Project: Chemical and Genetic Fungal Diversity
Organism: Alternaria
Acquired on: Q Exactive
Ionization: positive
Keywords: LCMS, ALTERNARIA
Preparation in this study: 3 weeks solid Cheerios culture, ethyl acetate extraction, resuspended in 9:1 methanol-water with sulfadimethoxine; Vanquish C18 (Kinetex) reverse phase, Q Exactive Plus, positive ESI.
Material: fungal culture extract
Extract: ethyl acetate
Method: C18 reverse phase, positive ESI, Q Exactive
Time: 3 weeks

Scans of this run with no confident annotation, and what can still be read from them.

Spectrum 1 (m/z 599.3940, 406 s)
[67.0543(17) <C5H7+>,79.0541(15) <C6H7+>,81.0699(33) <C6H9+>,93.0698(18) <C7H9+>,95.0490(16) <C6H7O+>,95.0854(22) <C7H11+>,109.0647(42) <C7H9O+>,137.0596(82) <C8H9O2+>,138.0912(100),165.0909(17) <C10H13O2+>,165.1271(19) <C11H17O+>,293.2106(60) <C18H29O3+>,307.1901(55) <C18H27O4+>,599.3917(32) <C36H55O7+ (precursor)>]
Which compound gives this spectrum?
Ion formula C36H55O7+; adduct and structure open. Estimated probability 0.96.

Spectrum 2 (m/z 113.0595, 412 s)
[53.0024(1),67.0542(2),68.0495(3),69.0335(66) <C4H5O+>,69.0699(4) <C5H9+>,70.0287(11),70.0368(2),70.0651(3),71.0490(2),79.0542(4),95.0490(2),96.0079(5),96.0807(6),113.0595(100) <C6H9O2+ (precursor)>]
Identity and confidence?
Tentatively (Hydroxyethyl)methacrylate, C=C(C)C(=O)OCCO (C6H10O3, [M+H-H2O]+). Estimated probability 0.67.
Possible structures for C6H10O3 [M+H-H2O]+ (probability): (Hydroxyethyl)methacrylate, C=C(C)C(=O)OCCO 0.67; not listed 0.33

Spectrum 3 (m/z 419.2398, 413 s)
[85.0759(30),86.0599(21),93.0698(9) <C7H9+>,103.0864(14),107.0854(6) <C8H11+>,135.0802(23) <C9H11O+>,139.0387(100) <C7H7O3+>,145.0969(73),153.0907(56) <C9H13O2+>,165.0544(9) <C9H9O3+>,171.1013(54) <C9H15O3+>,249.1481(51) <C15H21O3+>,299.1974(6) <C18H28NaO2+>,359.2187(6) <C20H32NaO4+>]
Best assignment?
Ion formula probably C22H36NaO6+. This ion alone may not settle the call. Estimated probability 0.64.

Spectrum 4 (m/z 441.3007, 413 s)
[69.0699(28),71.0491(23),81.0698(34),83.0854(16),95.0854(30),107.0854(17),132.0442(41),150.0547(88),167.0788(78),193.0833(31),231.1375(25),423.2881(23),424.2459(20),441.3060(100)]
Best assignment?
Fragments with one fitting formula: 107.0854 C8H11+, 95.0854 C7H11+, 83.0854 C6H11+, 81.0698 C6H9+, 71.0491 C4H7O+, 69.0699 C5H9+.

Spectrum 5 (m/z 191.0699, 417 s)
[81.0697(1),93.0697(1) <C7H9+>,95.0854(2),107.0853(1) <C8H11+>,109.1010(2),121.0283(1),121.1010(2),131.0852(1),135.1166(2),149.0231(20) <C8H5O3+>,150.0264(4),151.0385(1) <C8H7O3+>,174.0547(12),191.0699(100) <C11H11O3+ (precursor)>]
Which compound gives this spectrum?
Ion formula probably C11H11O3+. This scan alone may not settle the call. Estimated probability 0.79.
Possible structures for C11H12O4 [M+H-H2O]+ (probability): 2-propoxycarbonylbenzoic acid, CCCOC(=O)c1ccccc1C(=O)O 0.36; not listed 0.64

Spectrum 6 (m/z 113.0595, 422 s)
[53.0026(2),67.0542(2),68.0494(2),69.0335(63) <C4H5O+>,69.0699(3) <C5H9+>,70.0287(10),70.0650(2),71.0489(2),72.0806(1),79.0542(4),95.0489(2),96.0078(6),96.0805(6),113.0595(100) <C6H9O2+ (precursor)>]
What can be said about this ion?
Tentatively (Hydroxyethyl)methacrylate, C=C(C)C(=O)OCCO (C6H10O3, [M+H-H2O]+). Estimated probability 0.67.
Possible structures for C6H10O3 [M+H-H2O]+ (probability): (Hydroxyethyl)methacrylate, C=C(C)C(=O)OCCO 0.67; not listed 0.33

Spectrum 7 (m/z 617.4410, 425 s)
[81.0697(18) <C6H9+>,89.0595(18),109.0646(40) <C7H9O+>,119.0853(21) <C9H11+>,137.0595(100) <C8H9O2+>,147.0801(30) <C10H11O+>,165.0907(67) <C10H13O2+>,165.1270(34) <C11H17O+>,197.1169(45) <C11H17O3+>,275.2000(23) <C18H27O2+>,293.2105(68) <C18H29O3+>,307.1898(23) <C18H27O4+>,307.2260(73) <C19H31O3+>,333.2415(21) <C21H33O3+>]
Best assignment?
Likely formula C37H60O7 ([M+H]+, ion C37H61O7+). Estimated probability 0.77.

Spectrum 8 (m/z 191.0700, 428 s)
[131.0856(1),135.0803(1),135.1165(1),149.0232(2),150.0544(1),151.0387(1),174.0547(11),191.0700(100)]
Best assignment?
Probably not a sample metabolite as such: calcium adduct ion, CaC5H15N2O3+. This scan alone may not settle the call. Estimated probability 0.73.

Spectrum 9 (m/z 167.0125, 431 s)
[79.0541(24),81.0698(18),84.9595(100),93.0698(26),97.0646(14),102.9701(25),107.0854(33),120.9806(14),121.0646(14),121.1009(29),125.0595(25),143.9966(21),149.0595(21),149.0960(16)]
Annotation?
Probably not a sample metabolite as such: calcium adduct ion, CaC5H7N2O2+. This scan alone may not settle the call. Estimated probability 0.87.

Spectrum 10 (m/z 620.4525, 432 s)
[81.0697(8) <C6H9+>,109.0646(14) <C7H9O+>,137.0595(42) <C8H9O2+>,165.0908(13) <C10H13O2+>,165.1272(20) <C11H17O+>,183.1012(8) <C10H15O3+>,191.1063(10) <C12H15O2+>,275.2002(11) <C18H27O2+>,293.2105(100) <C18H29O3+>,294.2137(11),314.1742(14) <C19H24NO3+>,329.1716(20),332.1854(12) <C19H26NO4+>,585.4130(9) <C36H57O6+>]
Annotation?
Likely formula C36H58O7 ([M+NH4]+, ion C36H62NO7+). Estimated probability 0.76.

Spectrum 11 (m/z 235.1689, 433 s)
[57.0701(12) <C4H9+>,85.0283(8) <C4H5O2+>,147.1168(3) <C11H15+>,157.1009(3) <C12H13+>,159.1165(3) <C12H15+>,161.0957(5) <C11H13O+>,175.0751(7),175.1111(4) <C12H15O+>,179.1063(19) <C11H15O2+>,185.0594(4),189.0906(8),191.0699(7),217.0854(23),235.1687(100) <C15H23O2+ (precursor)>]
Best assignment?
Likely formula C15H22O2 ([M+H]+, ion C15H23O2+). Estimated probability 0.95.
Possible structures for C15H22O2 [M+H]+ (probability): 3,5-Ditert-butyl-4-hydroxybenzaldehyde, CC(C)(C)c1cc(C=O)cc(C(C)(C)C)c1O 0.38; 3,5-Di-tert-butylsalicylaldehyde, CC(C)(C)c1cc(C=O)c(O)c(C(C)(C)C)c1 0.19; 3,5-Di-tert-butylbenzoic acid, CC(C)(C)c1cc(C(=O)O)cc(C(C)(C)C)c1 0.04; not listed 0.39

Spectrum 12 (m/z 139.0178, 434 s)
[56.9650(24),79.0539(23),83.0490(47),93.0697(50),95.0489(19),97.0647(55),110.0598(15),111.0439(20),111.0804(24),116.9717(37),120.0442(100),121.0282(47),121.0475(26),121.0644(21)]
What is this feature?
No confident match or formula.

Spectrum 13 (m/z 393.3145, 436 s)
[57.0701(36) <C4H9+>,69.0699(56) <C5H9+>,71.0491(24) <C4H7O+>,71.0855(25) <C5H11+>,81.0697(22) <C6H9+>,83.0854(20) <C6H11+>,95.0854(25) <C7H11+>,107.0854(51) <C8H11+>,149.0231(55),150.0265(31),155.0100(36),182.1175(31),375.3027(21) <C28H39+>,393.3147(100) <C28H41O+ (precursor)>]
What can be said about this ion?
Ion formula C28H41O+; adduct and structure open. This scan alone may not settle the call. Estimated probability 0.95.

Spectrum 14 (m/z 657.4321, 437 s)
[87.0440(1),315.1922(3) <C18H28NaO3+>,329.1715(2),333.2022(1),347.2185(47) <C19H32NaO4+>,348.2221(4),621.4136(1),639.4216(33) <C37H60NaO7+>,640.4249(7),657.4329(100) <C37H62NaO8+ (precursor)>]
What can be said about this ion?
Likely formula C37H62O8 ([M+Na]+, ion C37H62NaO8+). Estimated probability 0.86.

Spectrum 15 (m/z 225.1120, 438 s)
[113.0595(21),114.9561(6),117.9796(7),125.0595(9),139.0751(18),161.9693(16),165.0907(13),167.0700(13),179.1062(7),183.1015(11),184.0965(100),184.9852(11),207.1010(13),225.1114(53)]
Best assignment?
Likely formula C12H16O4 ([M+H]+, ion C12H17O4+).

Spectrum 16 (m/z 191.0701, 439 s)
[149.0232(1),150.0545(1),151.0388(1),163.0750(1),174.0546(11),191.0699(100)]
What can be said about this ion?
Probably not a sample metabolite as such: calcium adduct ion, CaC5H15N2O3+. This scan alone may not settle the call. Estimated probability 0.73.

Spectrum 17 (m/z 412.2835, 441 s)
[69.0699(13) <C5H9+>,130.0498(11) <C5H8NO3+>,143.0853(10) <C11H11+>,148.0602(12),170.1172(17) <C9H16NO2+>,182.1173(68) <C10H16NO2+>,196.0964(10) <C10H14NO3+>,213.1635(15) <C16H21+>,214.1070(100),225.1634(11) <C17H21+>,231.1738(10) <C16H23O+>,384.2895(9) <C25H38NO2+>,394.2734(30) <C26H36NO2+>,412.2834(66) <C26H38NO3+ (precursor)>]
Best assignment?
Ion formula C26H38NO3+; adduct and structure open. Class: Prenol lipids. Estimated probability 0.99.

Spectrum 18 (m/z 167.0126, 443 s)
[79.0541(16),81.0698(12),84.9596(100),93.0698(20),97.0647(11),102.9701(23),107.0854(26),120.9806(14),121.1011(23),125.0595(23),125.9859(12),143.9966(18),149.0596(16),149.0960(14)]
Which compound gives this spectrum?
Ion formula probably C11H3O2+. Possibly formed in the source.

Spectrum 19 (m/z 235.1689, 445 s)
[57.0701(13) <C4H9+>,85.0283(20) <C4H5O2+>,159.1166(5) <C12H15+>,161.0958(8) <C11H13O+>,161.1322(8) <C12H17+>,175.0751(10),175.1113(5) <C12H15O+>,179.1064(20) <C11H15O2+>,185.0595(5),189.0907(10),191.0701(12),195.0651(5),217.0854(30),235.1687(100) <C15H23O2+ (precursor)>]
What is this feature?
Likely formula C15H22O2 ([M+H]+, ion C15H23O2+). Estimated probability 0.93.
Possible structures for C15H22O2 [M+H]+ (probability): 3,5-Ditert-butyl-4-hydroxybenzaldehyde, CC(C)(C)c1cc(C=O)cc(C(C)(C)C)c1O 0.37; 3,5-Di-tert-butylsalicylaldehyde, CC(C)(C)c1cc(C=O)c(O)c(C(C)(C)C)c1 0.19; 3,5-Di-tert-butylbenzoic acid, CC(C)(C)c1cc(C(=O)O)cc(C(C)(C)C)c1 0.04; not listed 0.40

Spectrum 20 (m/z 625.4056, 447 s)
[315.1923(88) <C18H28NaO3+>,316.1956(9),333.2028(12) <C18H30NaO4+>,607.3959(34) <C36H56NaO6+>,608.3992(7),625.4055(100) <C36H58NaO7+ (precursor)>]
Best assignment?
Ion formula probably C36H58NaO7+. Estimated probability 0.69.

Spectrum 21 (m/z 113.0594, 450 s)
[67.0542(2),68.0495(2),69.0335(66) <C4H5O+>,69.0698(3) <C5H9+>,70.0287(11),70.0368(2),70.0651(2),79.0541(4),96.0079(6),96.0807(6),97.0646(1),113.0595(100) <C6H9O2+ (precursor)>]
Best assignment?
Tentatively (Hydroxyethyl)methacrylate, C=C(C)C(=O)OCCO (C6H10O3, [M+H-H2O]+). Estimated probability 0.67.
Possible structures for C6H10O3 [M+H-H2O]+ (probability): (Hydroxyethyl)methacrylate, C=C(C)C(=O)OCCO 0.67; not listed 0.33

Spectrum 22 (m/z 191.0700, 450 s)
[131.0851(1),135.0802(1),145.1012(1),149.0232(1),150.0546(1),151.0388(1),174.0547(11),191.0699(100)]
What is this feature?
Probably not a sample metabolite as such: calcium adduct ion, CaC5H15N2O3+. This scan alone may not settle the call. Estimated probability 0.73.

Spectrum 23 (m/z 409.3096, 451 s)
[69.0699(13) <C5H9+>,71.0855(73) <C5H11+>,81.0698(8) <C6H9+>,83.0854(7) <C6H11+>,85.0647(11) <C5H9O+>,95.0853(8) <C7H11+>,107.0854(6) <C8H11+>,109.1010(6) <C8H13+>,171.0802(5) <C12H11O+>,173.0958(100) <C12H13O+>,174.0992(7),213.1270(6) <C15H17O+>,335.1658(7),391.2995(6) <C28H39O+>]
Which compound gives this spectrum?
Ion formula C28H41O2+; adduct and structure open. This scan alone may not settle the call. Estimated probability 0.96.

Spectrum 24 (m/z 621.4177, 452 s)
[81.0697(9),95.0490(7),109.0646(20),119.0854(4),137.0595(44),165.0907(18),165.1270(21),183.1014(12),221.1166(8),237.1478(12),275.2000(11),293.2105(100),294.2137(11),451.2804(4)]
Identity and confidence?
Candidate ion formulas, none certain: C30H62NaO11+ (score 0.18, explains 89%); C32H61O11+ (score 0.18, explains 89%); C36H61O6S+ (score 0.11, explains 92%). Fragments with one fitting formula: 165.1270 C11H17O+, 137.0595 C8H9O2+, 109.0646 C7H9O+, 95.0490 C6H7O+, 81.0697 C6H9+.

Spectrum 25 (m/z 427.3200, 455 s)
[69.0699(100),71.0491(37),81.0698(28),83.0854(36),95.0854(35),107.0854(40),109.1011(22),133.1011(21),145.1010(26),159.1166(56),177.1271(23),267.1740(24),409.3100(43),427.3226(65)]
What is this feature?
Mass differences fit H2O to 409.3100. Fragments with one fitting formula: 159.1166 C12H15+, 145.1010 C11H13+, 133.1011 C10H13+, 109.1011 C8H13+, 107.0854 C8H11+, 95.0854 C7H11+, 83.0854 C6H11+, 81.0698 C6H9+, 71.0491 C4H7O+, 69.0699 C5H9+.

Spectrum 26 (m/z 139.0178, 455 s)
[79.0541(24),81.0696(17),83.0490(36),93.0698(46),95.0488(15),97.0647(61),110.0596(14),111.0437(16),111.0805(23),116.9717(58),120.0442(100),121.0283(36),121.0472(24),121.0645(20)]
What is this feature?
No annotation.

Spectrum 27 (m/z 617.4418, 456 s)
[81.0698(8) <C6H9+>,83.0854(5) <C6H11+>,93.0698(5) <C7H9+>,95.0489(5) <C6H7O+>,95.0854(5) <C7H11+>,109.0647(18) <C7H9O+>,137.0596(46) <C8H9O2+>,165.1271(19) <C11H17O+>,275.2002(13) <C18H27O2+>,293.2107(100) <C18H29O3+>,294.2137(9),307.2262(9) <C19H31O3+>,325.1039(7),415.3196(5) <C27H43O3+>]
Annotation?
Likely formula C37H60O7 ([M+H]+, ion C37H61O7+). Estimated probability 0.79.

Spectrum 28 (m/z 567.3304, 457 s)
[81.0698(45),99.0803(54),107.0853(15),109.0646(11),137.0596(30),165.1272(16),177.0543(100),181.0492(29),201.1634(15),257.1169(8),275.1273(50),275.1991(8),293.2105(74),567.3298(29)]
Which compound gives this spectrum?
Candidate ion formulas, none certain: C34H47O7+ (score 0.87, explains 91%). Assuming C34H47O7+: fragments: 293.2105 C18H29O3+, 275.1991 C18H27O2+, 275.1273 C16H19O4+, 257.1169 C16H17O3+, 201.1634 C15H21+, 181.0492 C9H9O4+, 177.0543 C10H9O3+, 165.1272 C11H17O+, 137.0596 C8H9O2+, 109.0646 C7H9O+, 107.0853 C8H11+, 99.0803 C6H11O+, 81.0698 C6H9+.

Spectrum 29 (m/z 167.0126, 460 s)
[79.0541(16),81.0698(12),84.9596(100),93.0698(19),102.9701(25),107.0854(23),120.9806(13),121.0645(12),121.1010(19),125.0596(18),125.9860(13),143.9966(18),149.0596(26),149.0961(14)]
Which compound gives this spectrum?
Probably not a sample metabolite as such: calcium adduct ion, CaC5H7N2O2+. Estimated probability 0.54.
